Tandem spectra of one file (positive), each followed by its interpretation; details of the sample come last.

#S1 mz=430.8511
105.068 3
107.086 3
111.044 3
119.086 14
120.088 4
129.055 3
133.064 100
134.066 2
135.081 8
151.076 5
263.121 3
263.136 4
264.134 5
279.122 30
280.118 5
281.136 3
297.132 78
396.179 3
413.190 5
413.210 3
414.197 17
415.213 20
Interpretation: Small ions: 135.081 C9H11O+, 119.086 C9H11+. Formula: undetermined. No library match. Retention 43 s.

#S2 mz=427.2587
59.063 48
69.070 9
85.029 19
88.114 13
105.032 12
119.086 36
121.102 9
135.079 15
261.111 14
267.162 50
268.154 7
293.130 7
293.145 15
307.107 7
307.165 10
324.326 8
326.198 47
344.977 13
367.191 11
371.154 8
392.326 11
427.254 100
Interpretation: Small ions: 121.102 C9H13+, 119.086 C9H11+, 85.029 C4H5O2+, 69.070 C5H9+. Formula: undetermined. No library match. Retention 86 s.

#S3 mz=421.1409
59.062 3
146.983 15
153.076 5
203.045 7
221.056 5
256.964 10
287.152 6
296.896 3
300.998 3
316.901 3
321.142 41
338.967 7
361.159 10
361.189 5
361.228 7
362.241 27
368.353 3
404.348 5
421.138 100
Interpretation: Ion formula probably C23H26KO5+. Another ion of the same compound would help confirm this. Retention 69 s.

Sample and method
Species: Mus musculus
Sample metadata: treatment: high-fat diet plus streptozotocin; time: 24 weeks of age; material: sciatic nerve; strain: C57BL/6
Dataset: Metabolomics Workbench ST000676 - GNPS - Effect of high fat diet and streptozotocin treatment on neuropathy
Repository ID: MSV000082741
